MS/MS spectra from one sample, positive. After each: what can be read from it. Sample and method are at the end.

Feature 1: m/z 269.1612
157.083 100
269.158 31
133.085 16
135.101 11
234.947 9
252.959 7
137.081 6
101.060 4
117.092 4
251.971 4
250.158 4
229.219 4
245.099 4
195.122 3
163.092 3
Best ion formula, uncertain: C11H25O7+. This scan alone may not settle the call. Much of the strong signal is not assigned to this ion. It comes off at 1.4 min.

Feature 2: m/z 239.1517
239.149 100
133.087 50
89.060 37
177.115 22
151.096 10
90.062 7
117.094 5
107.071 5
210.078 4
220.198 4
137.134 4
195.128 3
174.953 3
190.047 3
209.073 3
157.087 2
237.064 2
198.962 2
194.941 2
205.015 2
[M+H]+ of C10H22O6, probably pentaethylene glycol, OCCOCCOCCOCCOCCO. Class: Organooxygen compounds. This scan alone may not settle the call. It comes off at 1.4 min.
Peaks: 239.149 = C10H23O6+ precursor; 157.087 = C8H13O3+ (loss of C2H10O3); 151.096 = C6H15O4+ from *OCCOCCOCCO; 133.087 = C6H13O3+ from *CCOCCOCCO; 107.071 = C4H11O3+ from *OCCOCCO; 89.060 = C4H9O2+ from *CCOCCO
Structure candidates for C10H22O6 [M+H]+, most likely first: 0.86 pentaethylene glycol, OCCOCCOCCOCCOCCO; 0.14 none of these

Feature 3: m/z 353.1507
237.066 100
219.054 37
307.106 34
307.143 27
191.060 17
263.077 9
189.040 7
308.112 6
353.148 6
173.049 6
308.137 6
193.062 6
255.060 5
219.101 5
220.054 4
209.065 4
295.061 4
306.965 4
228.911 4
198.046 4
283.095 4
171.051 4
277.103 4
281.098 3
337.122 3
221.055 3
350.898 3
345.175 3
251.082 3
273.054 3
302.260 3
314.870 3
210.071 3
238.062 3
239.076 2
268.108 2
Best ion formula, uncertain: C20H21N2O4+. It comes off at 1.4 min.
Peaks: 353.148 = C20H21N2O4+ precursor; 307.143 = C19H19N2O2+ (loss of CH2O2); 307.106 = C18H15N2O3+ (loss of C2H6O); 237.066 = C14H9N2O2+ (loss of C6H12O2); 219.101 = C13H15O3+ (loss of C7H6N2O); 191.060 = C13H7N2+ (loss of C7H14O4)

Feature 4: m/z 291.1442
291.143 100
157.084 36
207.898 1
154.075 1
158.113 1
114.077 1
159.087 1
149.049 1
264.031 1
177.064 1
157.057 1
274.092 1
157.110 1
C11H24NaO7+; most likely C11H24O7 as [M+Na]+. No structure assigned. This ion alone may not settle the call. It comes off at 1.4 min.
Peaks: 291.143 = C11H24NaO7+ precursor; 157.084 = C6H14NaO3+ (loss of C5H10O4)

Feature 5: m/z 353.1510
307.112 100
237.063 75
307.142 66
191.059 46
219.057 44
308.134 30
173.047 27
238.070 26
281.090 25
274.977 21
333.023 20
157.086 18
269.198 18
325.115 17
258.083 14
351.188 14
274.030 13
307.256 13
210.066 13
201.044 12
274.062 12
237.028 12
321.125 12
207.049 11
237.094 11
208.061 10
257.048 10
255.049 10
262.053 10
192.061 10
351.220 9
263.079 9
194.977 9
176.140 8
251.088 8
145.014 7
Best ion formula, uncertain: C20H21N2O4+. This scan alone may not settle the call. It comes off at 1.4 min.
Peaks: 321.125 = C19H17N2O3+ (loss of CH4O); 307.142 = C19H19N2O2+ (loss of CH2O2); 307.112 = C18H15N2O3+ (loss of C2H6O); 281.090 = C16H13N2O3+ (loss of C4H8O); 263.079 = C16H11N2O2+ (loss of C4H10O2); 237.094 = C16H13O2+ (loss of C4H8N2O2); 208.061 = C10H10NO4+ (loss of C10H11N); 191.059 = C13H7N2+ (loss of C7H14O4); 157.086 = C8H13O3+ (loss of C12H8N2O)

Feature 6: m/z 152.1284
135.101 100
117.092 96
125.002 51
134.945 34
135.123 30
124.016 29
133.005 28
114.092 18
C6H18NO3+; most likely C6H14O3 as [M+NH4]+. No structure assigned. This scan alone may not settle the call. It comes off at 1.4 min.
Peaks: 135.101 = C6H15O3+ (loss of NH3); 117.092 = C6H13O2+ (loss of H2O + NH3)
Structure candidates for C6H14O3 [M+NH4]+, most likely first: 0.12 1,1'-oxydi-2-propanol, CC(O)COCC(C)O; 0.09 2-(2-Ethoxyethoxy)ethanol, CCOCCOCCO; 0.79 none of these

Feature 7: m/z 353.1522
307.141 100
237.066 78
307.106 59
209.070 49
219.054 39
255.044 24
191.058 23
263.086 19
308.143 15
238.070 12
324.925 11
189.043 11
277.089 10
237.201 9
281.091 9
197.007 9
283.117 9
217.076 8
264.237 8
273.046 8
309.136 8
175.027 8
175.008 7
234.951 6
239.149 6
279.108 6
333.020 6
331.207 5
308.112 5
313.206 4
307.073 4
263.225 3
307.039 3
Best ion formula, uncertain: C20H21N2O4+. This scan alone may not settle the call. It comes off at 1.4 min.
Peaks: 307.106 = C18H15N2O3+ (loss of C2H6O); 281.091 = C16H13N2O3+ (loss of C4H8O); 277.089 = C18H13O3+ (loss of C2H8N2O); 237.066 = C14H9N2O2+ (loss of C6H12O2); 217.076 = C15H9N2+ (loss of C5H12O4); 209.070 = C13H9N2O+ (loss of C7H12O3)

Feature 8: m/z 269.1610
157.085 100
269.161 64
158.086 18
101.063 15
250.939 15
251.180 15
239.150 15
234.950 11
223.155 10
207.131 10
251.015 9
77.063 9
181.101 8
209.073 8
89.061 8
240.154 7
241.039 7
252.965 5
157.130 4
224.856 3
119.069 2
C11H25O7+; most likely C11H24O7 as [M+H]+. No structure assigned. Class: Glycerolipids. This scan alone may not settle the call. It comes off at 1.4 min.
Peaks: 269.161 = C11H25O7+ precursor; 239.150 = C10H23O6+ (loss of CH2O); 223.155 = C10H23O5+ (loss of CH2O2); 157.085 = C8H13O3+ (loss of C3H12O4); 89.061 = C4H9O2+ (loss of C7H16O5)
Structure candidates for C11H24O7 [M+H]+, most likely first: 0.12 1,3-bis[2-(2-hydroxyethoxy)ethoxy]propan-2-ol, OCCOCCOCC(O)COCCOCCO; 0.07 OCCOCCOCCOCC(O)COCCO (in silico); 0.06 OCCOCCOCCOCCOCC(O)CO; 0.03 2-[2-[1,3-bis(2-hydroxyethoxy)propan-2-yloxy]ethoxy]ethanol, OCCOCCOC(COCCO)COCCO; 0.72 none of these

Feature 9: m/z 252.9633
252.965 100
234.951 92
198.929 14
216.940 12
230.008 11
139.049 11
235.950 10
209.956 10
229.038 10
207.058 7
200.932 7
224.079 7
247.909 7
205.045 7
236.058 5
Likely inorganic or metal-containing ion. It comes off at 1.4 min.

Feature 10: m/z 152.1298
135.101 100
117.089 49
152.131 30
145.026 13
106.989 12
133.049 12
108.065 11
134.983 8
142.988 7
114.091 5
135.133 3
C6H18NO3+; most likely C6H14O3 as [M+NH4]+. No structure assigned. This scan alone may not settle the call. It comes off at 1.4 min.
Peaks: 135.101 = C6H15O3+ (loss of NH3)
Structure candidates for C6H14O3 [M+NH4]+, most likely first: 0.25 2-(2-Ethoxyethoxy)ethanol, CCOCCOCCO; 0.05 1,1'-oxydi-2-propanol, CC(O)COCC(C)O; 0.04 3-(3-hydroxypropoxy)propan-1-ol, OCCCOCCCO; 0.66 none of these

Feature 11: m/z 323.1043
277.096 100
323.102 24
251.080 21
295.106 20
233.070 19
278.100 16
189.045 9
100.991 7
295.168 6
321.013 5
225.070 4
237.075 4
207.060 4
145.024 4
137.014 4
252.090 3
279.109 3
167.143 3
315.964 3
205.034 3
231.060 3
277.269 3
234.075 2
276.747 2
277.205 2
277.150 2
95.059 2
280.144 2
Best ion formula, uncertain: C18H15N2O4+. This scan alone may not settle the call. It comes off at 1.5 min.
Peaks: 323.102 = C18H15N2O4+ precursor; 295.106 = C17H15N2O3+ (loss of CO); 277.096 = C17H13N2O2+ (loss of CH2O2); 251.080 = C15H11N2O2+ (loss of C3H4O2); 233.070 = C15H9N2O+ (loss of C3H6O3)

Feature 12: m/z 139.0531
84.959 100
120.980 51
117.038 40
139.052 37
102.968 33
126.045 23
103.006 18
Likely inorganic or metal-containing ion. It comes off at 1.5 min.

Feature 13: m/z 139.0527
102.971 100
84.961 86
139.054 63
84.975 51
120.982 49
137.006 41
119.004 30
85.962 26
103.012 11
Likely inorganic or metal-containing ion. This scan alone may not settle the call. It comes off at 1.5 min.

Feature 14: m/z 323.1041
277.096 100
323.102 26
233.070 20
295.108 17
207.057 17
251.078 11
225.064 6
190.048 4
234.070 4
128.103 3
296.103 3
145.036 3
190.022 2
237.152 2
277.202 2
Best ion formula, uncertain: C18H15N2O4+. This scan alone may not settle the call. It comes off at 1.5 min.
Peaks: 323.102 = C18H15N2O4+ precursor; 295.108 = C17H15N2O3+ (loss of CO); 277.096 = C17H13N2O2+ (loss of CH2O2); 233.070 = C15H9N2O+ (loss of C3H6O3); 225.064 = C13H9N2O2+ (loss of C5H6O2); 207.057 = C13H7N2O+ (loss of C5H8O3); 190.048 = C10H8NO3+ (loss of C8H7NO)

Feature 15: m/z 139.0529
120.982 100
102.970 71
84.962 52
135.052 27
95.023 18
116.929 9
Likely inorganic or metal-containing ion. It comes off at 1.5 min.

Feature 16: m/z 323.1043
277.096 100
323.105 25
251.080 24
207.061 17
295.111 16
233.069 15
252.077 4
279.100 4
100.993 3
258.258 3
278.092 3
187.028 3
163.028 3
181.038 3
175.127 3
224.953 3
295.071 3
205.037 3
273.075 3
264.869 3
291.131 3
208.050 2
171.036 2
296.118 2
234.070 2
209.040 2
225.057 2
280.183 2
C18H15N2O4+; most likely C18H14N2O4 as [M+H]+. No structure assigned. This scan alone may not settle the call. It comes off at 1.5 min.
Peaks: 323.105 = C18H15N2O4+ precursor; 295.111 = C17H15N2O3+ (loss of CO); 277.096 = C17H13N2O2+ (loss of CH2O2); 251.080 = C15H11N2O2+ (loss of C3H4O2)
Structure candidates for C18H14N2O4 [M+H]+, most likely first: 0.12 CC(C(=O)O)N1C(=O)c2ccccc2N2C(=O)c3ccccc3C21 (in silico); 0.88 none of these

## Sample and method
Species: Homo sapiens
Instrument: maXis
Study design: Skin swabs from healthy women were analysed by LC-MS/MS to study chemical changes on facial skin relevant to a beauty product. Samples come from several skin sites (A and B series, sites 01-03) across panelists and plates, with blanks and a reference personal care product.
Extract: ethanol-water 1:1
Method: C18 reverse phase, ESI positive, maXis
Clinical group: healthy
Material: facial skin swab
Data set: Shiseido skin samples
